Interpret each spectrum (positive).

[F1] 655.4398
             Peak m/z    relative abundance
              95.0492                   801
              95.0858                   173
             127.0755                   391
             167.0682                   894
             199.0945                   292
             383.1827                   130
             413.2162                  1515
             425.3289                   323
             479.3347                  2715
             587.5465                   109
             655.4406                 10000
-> Low-mass fragments fit 127.0755 C7H11O2+, 95.0858 C7H11+, 95.0492 C6H7O+. tR 727 s.

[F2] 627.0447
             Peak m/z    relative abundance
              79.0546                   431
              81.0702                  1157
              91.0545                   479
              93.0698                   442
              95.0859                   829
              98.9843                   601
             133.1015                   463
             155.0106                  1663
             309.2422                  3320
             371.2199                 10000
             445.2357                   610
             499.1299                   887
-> Low-mass fragments fit 95.0859 C7H11+, 81.0702 C6H9+. tR 635 s.

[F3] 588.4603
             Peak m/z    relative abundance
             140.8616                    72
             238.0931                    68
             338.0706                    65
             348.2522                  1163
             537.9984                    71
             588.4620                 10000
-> Ion formula probably C34H63NNaO5+. tR 779 s.
Candidates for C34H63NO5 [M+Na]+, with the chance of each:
  CC(C)CCCCCCCC=CCCC(=O)OC(CCCCCCCCCCCC(C)C)CC(=O)NCC(=O)O: 37%
  something else: 63%

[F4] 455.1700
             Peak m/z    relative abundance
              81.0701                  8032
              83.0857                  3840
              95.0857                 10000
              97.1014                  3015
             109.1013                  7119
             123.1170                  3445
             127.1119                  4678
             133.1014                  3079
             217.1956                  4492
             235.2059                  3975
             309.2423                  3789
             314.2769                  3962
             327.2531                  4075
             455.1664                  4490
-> Candidate ion formulas, none certain: C25H27O8+ (score 0.76, explains 85%). Under C25H27O8+: peaks explained: 133.1014 C10H13+, 127.1119 C8H15O+, 123.1170 C9H15+, 109.1013 C8H13+, 97.1014 C7H13+, 95.0857 C7H11+, 83.0857 C6H11+, 81.0701 C6H9+. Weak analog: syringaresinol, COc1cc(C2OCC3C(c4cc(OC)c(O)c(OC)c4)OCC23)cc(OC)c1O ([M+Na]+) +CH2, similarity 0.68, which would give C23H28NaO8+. tR 612 s.

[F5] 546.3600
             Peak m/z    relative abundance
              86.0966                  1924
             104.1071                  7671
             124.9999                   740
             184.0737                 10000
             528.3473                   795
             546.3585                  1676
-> Low-mass fragments fit 104.1071 C5H14NO+, 86.0966 C5H12N+. tR 613 s.

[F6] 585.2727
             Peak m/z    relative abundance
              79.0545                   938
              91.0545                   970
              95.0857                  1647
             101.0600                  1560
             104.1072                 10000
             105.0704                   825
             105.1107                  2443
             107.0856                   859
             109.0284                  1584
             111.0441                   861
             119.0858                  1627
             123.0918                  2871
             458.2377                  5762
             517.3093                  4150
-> Ion formula probably C29H45O10S+. This ion alone may not settle the call. Much of the strong signal is not assigned to this ion. tR 591 s.

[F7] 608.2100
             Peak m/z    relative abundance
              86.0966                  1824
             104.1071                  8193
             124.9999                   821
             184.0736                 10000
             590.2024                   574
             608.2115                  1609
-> Candidate ion formulas, none certain: C25H39NO14P+ (score 0.68, explains 97%); C30H35NNaO11+ (score 0.31, explains 97%). Under C25H39NO14P+: fragments: 590.2024 C25H37NO13P+, 184.0736 C5H15NO4P+, 124.9999 C2H6O4P+, 104.1071 C5H14NO+, 86.0966 C5H12N+. tR 600 s.

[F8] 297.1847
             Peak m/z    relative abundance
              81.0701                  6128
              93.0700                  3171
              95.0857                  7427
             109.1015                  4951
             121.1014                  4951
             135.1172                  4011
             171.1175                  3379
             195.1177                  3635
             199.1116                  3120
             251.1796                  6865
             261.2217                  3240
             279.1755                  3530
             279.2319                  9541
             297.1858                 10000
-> Ion formula probably C20H25O2+. tR 630 s.
Peaks:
  297.1858: C20H25O2+ (precursor)
  279.1755: C20H23O+ loss of H2O
  251.1796: C19H23+ loss of CH2O2
  199.1116: C14H15O+ loss of C6H10O
  195.1177: C15H15+
  171.1175: C13H15+
  135.1172: C10H15+
  121.1014: C9H13+
  109.1015: C8H13+
  95.0857: C7H11+
  93.0700: C7H9+
  81.0701: C6H9+

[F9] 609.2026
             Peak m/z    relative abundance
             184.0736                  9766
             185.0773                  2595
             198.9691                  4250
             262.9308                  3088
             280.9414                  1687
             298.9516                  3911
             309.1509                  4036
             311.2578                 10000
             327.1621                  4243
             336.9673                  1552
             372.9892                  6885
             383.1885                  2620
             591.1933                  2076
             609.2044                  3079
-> Neutral losses: H2O to 591.1933. Candidate ion formulas, none certain: C19H38N4O16P+ (score 0.27, explains 94%). tR 595 s.

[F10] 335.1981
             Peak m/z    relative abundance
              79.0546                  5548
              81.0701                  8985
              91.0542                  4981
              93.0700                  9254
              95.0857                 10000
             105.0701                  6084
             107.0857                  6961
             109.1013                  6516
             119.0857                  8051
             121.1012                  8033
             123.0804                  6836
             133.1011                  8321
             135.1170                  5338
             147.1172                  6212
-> Candidate ion formulas, none certain: C16H32O5P+ (score 0.56, explains 100%); C21H28NaO2+ (score 0.09, explains 100%). The first would be C16H31O5P as [M+H]+. Under C16H32O5P+: main product ions: 147.1172 C11H15+, 135.1170 C10H15+, 133.1011 C10H13+, 123.0804 C8H11O+, 121.1012 C9H13+, 119.0857 C9H11+, 109.1013 C8H13+, 107.0857 C8H11+, 105.0701 C8H9+, 95.0857 C7H11+, 93.0700 C7H9+, 91.0542 C7H7+, 81.0701 C6H9+, 79.0546 C6H7+. tR 649 s.

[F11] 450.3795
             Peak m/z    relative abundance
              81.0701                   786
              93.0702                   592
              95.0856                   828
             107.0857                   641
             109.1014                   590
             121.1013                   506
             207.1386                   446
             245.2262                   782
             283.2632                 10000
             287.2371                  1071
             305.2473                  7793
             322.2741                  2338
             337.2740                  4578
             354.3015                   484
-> Composition C24H52NO6+; not identified further. Much of the strong signal is not assigned to this ion. tR 687 s.

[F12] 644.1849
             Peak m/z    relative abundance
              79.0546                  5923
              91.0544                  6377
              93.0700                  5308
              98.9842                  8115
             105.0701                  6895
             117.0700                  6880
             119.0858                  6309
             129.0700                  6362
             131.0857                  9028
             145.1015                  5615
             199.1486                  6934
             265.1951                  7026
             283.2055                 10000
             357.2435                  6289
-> Low-mass fragments fit 145.1015 C11H13+, 131.0857 C10H11+, 129.0700 C10H9+, 119.0858 C9H11+, 117.0700 C9H9+, 105.0701 C8H9+, 93.0700 C7H9+, 91.0544 C7H7+, 79.0546 C6H7+. tR 545 s.

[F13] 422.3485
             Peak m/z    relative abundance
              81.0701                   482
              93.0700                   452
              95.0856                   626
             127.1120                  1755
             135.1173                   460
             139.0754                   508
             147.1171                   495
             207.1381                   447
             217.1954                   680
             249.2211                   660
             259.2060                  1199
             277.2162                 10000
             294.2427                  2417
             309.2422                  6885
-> Ion formula probably C22H48NO6+. This scan alone may not settle the call. Much of the strong signal is not assigned to this ion. tR 666 s.

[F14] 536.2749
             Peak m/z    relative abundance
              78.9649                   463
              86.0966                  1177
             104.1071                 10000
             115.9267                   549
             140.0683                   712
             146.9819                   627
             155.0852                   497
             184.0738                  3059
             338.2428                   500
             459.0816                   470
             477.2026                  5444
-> A weak lead: LPC 18:5, C26H44NO7P, [M+Na]+. tR 557 s.
Peaks:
  477.2026: C23H35NaO7P+ loss of C3H9N
  155.0852: C12H11+
  146.9819: C2H5NaO4P+
  140.0683: C5H11NNaO2+
  104.1071: C5H14NO+
  86.0966: C5H12N+

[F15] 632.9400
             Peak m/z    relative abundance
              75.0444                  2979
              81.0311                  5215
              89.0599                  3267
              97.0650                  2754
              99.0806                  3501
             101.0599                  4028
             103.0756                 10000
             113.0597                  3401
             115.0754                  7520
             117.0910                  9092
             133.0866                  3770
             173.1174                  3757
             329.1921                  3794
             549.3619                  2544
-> Low-mass fragments fit 133.0866 C6H13O3+, 115.0754 C6H11O2+, 103.0756 C5H11O2+, 101.0599 C5H9O2+, 99.0806 C6H11O+, 97.0650 C6H9O+, 89.0599 C4H9O2+, 75.0444 C3H7O2+. tR 629 s.

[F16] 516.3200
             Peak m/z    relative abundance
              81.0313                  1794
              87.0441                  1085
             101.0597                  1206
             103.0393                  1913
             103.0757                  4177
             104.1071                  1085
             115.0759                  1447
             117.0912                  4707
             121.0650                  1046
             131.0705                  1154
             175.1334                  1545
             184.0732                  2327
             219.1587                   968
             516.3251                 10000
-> Low-mass fragments fit 131.0705 C6H11O3+, 121.0650 C8H9O+, 117.0912 C6H13O2+, 115.0759 C6H11O2+, 104.1071 C5H14NO+, 103.0757 C5H11O2+, 103.0393 C4H7O3+, 87.0441 C4H7O2+. tR 638 s.

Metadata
Source: Pseudo-nitzschia multiseries
MS platform: Q-Exactive
Preparation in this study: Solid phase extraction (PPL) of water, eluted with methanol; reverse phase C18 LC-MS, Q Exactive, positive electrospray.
Sample metadata: material: culture dissolved organic matter; extract: unfiltered
Dataset: Pseudonitzschia Metabolomes
